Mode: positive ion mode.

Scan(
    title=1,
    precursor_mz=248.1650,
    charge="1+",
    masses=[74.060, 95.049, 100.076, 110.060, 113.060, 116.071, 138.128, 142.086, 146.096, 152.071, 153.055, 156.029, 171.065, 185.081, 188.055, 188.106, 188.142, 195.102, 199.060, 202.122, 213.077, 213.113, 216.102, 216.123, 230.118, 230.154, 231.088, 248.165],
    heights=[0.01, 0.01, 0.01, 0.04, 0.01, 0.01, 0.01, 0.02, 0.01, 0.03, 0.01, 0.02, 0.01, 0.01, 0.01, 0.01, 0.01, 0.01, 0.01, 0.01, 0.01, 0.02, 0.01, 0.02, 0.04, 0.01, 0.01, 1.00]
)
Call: Tentative composition C15H22NO2+. Estimated probability 0.84. Retention time: 3.3 min.
Fragment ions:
  m/z 74.060 C3H8NO+
  m/z 95.049 C6H7O+
  m/z 100.076 C5H10NO+
  m/z 110.060 C6H8NO+
  m/z 113.060 C6H9O2+
  m/z 116.071 C5H10NO2+
  m/z 138.128 C9H16N+
  m/z 142.086 C7H12NO2+
  m/z 146.096 C10H12N+
  m/z 152.071 C8H10NO2+ (C7H12 lost)
  m/z 202.122 C13H16NO+ (C2H6O lost)
  m/z 230.154 C15H20NO+ (H2O lost)
  m/z 248.165 C15H22NO2+ (precursor)

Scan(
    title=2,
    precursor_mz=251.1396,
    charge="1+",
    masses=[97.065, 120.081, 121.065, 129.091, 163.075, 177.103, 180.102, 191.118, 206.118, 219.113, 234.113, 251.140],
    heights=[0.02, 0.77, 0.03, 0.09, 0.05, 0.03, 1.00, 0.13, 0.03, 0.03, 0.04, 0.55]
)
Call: Tentatively COC(=O)C(Cc1ccccc1)NC(=O)C(C)N or a related isomer (C13H18N2O3, [M+H]+). Likely class: Carboxylic acids and derivatives. Estimated probability 0.63. Retention time: 3.3 min.
Fragment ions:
  m/z 120.081 C8H10N+
  m/z 129.091 C7H13O2+
  m/z 163.075 C10H11O2+ (C3H8N2O lost)
  m/z 180.102 C10H14NO2+ (C3H5NO lost)
  m/z 191.118 C11H15N2O+ (C2H4O2 lost)
  m/z 251.140 C13H19N2O3+ (precursor)
Ranked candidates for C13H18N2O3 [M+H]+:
  COC(=O)C(Cc1ccccc1)NC(=O)C(C)N, p=0.63
  something else, p=0.37

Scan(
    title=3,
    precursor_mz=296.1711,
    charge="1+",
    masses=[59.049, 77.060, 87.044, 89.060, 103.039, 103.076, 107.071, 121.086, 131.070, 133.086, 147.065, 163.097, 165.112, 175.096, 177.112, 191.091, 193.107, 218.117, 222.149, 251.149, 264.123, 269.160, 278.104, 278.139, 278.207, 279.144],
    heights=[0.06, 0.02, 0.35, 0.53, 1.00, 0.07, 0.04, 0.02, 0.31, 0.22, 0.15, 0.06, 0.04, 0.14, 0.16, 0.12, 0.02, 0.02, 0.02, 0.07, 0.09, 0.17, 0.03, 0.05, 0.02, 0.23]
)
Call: [M+NH4]+ of C12H22O7; best candidate, uncertain: 1,4,7,10,13,16-hexaoxacyclooctadecan-2-one, O=C1COCCOCCOCCOCCOCCO1. Estimated probability 0.65. Retention time: 3.4 min.
Fragment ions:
  m/z 59.049 C3H7O+
  m/z 87.044 C4H7O2+
  m/z 89.060 C4H9O2+
  m/z 103.039 C4H7O3+
  m/z 103.076 C5H11O2+
  m/z 131.070 C6H11O3+
  m/z 133.086 C6H13O3+
  m/z 147.065 C6H11O4+
  m/z 163.097 C7H15O4+
  m/z 165.112 C7H17O4+
  m/z 175.096 C8H15O4+
  m/z 177.112 C8H17O4+
  m/z 191.091 C8H15O5+
  m/z 251.149 C11H23O6+ (CH3NO lost)
  m/z 269.160 C11H25O7+ (HCN lost)
  m/z 279.144 C12H23O7+ (NH3 lost)
Ranked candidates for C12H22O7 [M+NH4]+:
  1,4,7,10,13,16-hexaoxacyclooctadecan-2-one, O=C1COCCOCCOCCOCCOCCO1, p=0.65
  something else, p=0.35

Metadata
Listed for the study as a whole: environmental samples, Synechococcus
MS platform: Q Exactive
Material: marine DOM extract with 5 ug/mL algae extract added
Method: positive mode, Q Exactive, MS2 DDA
Data set: DOM LCMS Interlab Ring Trial - Lab 2
